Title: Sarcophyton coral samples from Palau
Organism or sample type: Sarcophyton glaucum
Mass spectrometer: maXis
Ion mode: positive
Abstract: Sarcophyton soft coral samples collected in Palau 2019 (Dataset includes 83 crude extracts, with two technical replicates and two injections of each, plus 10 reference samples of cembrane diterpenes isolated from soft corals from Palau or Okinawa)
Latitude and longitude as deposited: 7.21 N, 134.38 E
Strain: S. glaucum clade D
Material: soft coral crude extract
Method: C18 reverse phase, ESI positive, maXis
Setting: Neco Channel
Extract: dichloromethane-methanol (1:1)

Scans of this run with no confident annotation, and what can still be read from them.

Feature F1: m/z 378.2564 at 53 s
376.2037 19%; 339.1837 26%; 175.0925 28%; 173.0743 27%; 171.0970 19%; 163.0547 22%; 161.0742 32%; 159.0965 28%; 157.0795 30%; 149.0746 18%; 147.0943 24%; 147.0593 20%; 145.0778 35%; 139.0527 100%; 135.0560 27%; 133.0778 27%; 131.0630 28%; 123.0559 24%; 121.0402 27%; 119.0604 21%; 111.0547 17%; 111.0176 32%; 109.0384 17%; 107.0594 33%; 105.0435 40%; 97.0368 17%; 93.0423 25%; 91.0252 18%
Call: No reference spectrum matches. Formula: undetermined. By mass alone: 163.0547 C13H7+, 123.0559 C6H7N2O+, 119.0604 C7H7N2+.

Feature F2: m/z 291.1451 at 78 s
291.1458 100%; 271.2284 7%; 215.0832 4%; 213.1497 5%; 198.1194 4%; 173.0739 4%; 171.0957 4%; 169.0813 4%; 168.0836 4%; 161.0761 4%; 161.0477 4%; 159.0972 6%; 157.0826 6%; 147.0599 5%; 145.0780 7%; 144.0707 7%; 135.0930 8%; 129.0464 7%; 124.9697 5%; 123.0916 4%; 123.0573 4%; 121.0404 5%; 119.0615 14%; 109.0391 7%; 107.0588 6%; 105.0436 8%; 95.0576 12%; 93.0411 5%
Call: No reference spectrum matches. Formula: undetermined. By mass alone: 123.0916 C7H11N2+, 109.0391 C5H5N2O+.

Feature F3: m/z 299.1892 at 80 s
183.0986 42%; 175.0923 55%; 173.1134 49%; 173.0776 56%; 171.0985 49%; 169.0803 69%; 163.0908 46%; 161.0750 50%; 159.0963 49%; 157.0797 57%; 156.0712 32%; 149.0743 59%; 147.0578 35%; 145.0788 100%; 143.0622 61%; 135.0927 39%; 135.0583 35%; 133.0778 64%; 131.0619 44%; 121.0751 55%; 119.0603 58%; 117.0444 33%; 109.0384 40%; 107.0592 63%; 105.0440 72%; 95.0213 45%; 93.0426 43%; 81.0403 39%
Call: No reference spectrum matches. Formula: undetermined.

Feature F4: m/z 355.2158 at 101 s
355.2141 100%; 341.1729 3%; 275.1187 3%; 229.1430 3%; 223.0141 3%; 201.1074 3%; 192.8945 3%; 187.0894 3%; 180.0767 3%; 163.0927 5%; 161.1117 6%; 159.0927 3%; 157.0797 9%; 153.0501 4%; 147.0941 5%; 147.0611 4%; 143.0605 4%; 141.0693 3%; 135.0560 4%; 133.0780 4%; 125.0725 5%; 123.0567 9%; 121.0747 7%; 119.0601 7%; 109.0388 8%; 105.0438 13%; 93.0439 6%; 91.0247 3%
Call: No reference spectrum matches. Formula: undetermined. By mass alone: 143.0605 C9H7N2+, 141.0693 C11H9+, 119.0601 C7H7N2+.

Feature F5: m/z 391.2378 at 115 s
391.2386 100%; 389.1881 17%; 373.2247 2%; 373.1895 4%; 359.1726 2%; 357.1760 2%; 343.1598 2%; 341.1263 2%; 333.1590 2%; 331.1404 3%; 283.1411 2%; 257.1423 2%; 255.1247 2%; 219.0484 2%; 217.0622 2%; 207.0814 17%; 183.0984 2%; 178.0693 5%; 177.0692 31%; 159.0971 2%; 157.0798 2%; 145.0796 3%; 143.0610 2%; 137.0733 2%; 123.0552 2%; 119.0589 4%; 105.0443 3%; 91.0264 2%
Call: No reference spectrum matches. Formula: undetermined. By mass alone: 123.0552 C6H7N2O+, 105.0443 C6H5N2+.

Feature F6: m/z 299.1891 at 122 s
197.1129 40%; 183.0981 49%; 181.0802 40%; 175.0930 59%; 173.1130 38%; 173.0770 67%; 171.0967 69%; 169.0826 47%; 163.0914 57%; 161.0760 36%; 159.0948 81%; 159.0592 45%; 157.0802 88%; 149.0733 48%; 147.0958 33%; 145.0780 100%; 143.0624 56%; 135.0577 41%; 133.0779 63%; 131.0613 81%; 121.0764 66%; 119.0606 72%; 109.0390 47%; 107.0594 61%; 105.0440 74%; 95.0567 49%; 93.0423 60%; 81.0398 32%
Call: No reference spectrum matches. Formula: undetermined.

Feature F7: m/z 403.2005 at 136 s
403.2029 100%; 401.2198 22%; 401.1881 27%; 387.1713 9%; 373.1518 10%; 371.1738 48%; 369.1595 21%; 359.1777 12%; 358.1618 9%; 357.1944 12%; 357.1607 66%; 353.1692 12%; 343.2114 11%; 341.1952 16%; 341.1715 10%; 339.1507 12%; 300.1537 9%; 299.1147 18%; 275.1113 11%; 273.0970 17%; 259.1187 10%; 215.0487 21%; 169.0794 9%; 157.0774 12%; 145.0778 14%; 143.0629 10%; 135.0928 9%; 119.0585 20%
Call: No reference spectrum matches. Formula: undetermined. Mass differences fit CH4O to 371.1738, CH2O2 to 357.1944.

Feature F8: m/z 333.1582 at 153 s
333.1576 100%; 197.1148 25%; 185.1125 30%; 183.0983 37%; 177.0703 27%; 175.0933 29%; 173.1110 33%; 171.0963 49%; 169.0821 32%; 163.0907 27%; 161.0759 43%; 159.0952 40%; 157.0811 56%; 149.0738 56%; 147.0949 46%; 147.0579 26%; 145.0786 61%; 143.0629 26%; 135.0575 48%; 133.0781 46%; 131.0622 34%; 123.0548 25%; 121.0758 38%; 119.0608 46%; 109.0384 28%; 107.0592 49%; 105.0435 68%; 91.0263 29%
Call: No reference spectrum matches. Formula: undetermined. By mass alone: 123.0548 C6H7N2O+, 119.0608 C7H7N2+.

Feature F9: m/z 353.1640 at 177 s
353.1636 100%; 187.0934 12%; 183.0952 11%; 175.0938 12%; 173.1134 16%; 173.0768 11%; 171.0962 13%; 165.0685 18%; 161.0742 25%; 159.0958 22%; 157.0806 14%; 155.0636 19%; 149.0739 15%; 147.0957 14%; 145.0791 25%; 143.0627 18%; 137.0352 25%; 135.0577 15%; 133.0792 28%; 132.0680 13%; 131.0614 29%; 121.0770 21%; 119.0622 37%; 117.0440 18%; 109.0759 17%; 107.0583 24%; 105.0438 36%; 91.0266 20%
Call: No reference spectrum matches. Formula: undetermined. By mass alone: 109.0759 C6H9N2+.

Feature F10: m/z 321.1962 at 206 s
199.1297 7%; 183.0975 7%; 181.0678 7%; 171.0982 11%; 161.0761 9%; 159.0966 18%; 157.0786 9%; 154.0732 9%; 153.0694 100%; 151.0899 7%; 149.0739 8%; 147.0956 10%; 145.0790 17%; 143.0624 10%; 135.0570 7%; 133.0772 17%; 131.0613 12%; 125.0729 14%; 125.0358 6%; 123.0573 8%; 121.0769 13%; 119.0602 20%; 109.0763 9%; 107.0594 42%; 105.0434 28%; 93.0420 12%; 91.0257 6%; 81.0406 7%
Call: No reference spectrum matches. Formula: undetermined. By mass alone: 119.0602 C7H7N2+, 109.0763 C6H9N2+.

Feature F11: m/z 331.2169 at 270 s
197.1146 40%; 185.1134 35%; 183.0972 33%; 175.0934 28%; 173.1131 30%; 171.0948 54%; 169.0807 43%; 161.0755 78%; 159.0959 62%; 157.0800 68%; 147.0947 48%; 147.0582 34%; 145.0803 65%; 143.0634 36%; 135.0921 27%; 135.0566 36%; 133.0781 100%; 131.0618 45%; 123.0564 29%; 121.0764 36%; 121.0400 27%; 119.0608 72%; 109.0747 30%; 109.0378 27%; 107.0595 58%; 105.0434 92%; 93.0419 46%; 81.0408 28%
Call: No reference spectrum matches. Formula: undetermined. By mass alone: 135.0921 C8H11N2+, 119.0608 C7H7N2+.

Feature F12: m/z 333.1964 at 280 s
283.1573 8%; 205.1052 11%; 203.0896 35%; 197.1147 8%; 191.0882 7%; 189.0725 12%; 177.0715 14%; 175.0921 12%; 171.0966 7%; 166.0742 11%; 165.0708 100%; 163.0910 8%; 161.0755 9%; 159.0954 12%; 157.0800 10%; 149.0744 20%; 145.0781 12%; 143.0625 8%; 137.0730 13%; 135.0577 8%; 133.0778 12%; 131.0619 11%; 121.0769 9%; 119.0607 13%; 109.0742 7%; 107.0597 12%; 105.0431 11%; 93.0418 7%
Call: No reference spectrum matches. Formula: undetermined. By mass alone: 119.0607 C7H7N2+.

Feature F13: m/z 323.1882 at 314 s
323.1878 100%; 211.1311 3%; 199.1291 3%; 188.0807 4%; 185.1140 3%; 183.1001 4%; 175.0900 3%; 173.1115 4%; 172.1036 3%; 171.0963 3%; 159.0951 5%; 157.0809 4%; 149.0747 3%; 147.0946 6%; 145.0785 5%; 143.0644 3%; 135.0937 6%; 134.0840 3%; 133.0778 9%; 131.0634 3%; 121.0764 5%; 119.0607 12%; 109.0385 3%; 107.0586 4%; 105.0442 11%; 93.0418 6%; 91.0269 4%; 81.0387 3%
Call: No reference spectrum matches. Formula: undetermined. By mass alone: 119.0607 C7H7N2+, 105.0442 C6H5N2+.

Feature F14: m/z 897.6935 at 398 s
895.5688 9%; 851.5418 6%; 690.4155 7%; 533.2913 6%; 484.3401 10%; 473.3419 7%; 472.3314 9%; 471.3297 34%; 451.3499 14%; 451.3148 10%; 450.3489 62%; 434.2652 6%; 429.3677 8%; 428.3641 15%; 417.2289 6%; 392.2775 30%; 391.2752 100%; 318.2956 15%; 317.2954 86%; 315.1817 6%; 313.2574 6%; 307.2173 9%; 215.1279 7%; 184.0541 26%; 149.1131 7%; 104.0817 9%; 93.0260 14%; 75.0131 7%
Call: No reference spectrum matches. Formula: undetermined. By mass alone: 104.0817 C3H10N3O+.

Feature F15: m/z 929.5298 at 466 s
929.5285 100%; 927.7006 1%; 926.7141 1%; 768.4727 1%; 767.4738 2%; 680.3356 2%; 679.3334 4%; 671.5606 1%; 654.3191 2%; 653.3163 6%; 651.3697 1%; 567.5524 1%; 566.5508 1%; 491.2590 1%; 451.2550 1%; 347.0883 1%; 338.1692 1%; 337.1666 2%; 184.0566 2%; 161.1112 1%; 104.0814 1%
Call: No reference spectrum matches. Formula: undetermined. Mass differences fit C6H10O5 to 767.4738. By mass alone: 104.0814 C3H10N3O+.

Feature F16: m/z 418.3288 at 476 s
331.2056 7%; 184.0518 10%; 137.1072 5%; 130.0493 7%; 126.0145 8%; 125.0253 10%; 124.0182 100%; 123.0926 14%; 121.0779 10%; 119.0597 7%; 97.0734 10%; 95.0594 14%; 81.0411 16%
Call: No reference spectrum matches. Formula: undetermined. By mass alone: 137.1072 C8H13N2+, 130.0493 C5H8NO3+.

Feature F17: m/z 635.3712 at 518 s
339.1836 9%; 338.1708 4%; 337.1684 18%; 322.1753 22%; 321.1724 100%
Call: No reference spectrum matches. Formula candidates: C27H60N2O10PS+ 0.17.

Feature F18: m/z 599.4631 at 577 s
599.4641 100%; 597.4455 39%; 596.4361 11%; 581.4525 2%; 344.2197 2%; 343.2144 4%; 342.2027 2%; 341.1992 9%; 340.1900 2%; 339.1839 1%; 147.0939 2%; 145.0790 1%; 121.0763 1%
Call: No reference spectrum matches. Formula candidates: C33H63N2O7+ 0.44.

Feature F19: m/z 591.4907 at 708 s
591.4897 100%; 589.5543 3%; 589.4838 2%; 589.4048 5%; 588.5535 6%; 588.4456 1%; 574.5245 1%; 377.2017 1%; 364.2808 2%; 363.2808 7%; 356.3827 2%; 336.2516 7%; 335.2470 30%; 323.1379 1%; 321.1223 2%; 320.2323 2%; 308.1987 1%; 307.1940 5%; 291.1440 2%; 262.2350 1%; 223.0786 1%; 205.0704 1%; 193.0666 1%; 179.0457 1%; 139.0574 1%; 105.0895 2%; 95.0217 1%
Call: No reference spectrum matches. Formula candidates: C39H63N2O2+ 0.10.

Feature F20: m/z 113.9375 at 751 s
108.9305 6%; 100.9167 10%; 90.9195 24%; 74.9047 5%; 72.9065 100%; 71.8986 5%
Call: Reads as inorganic or metal-containing ion.
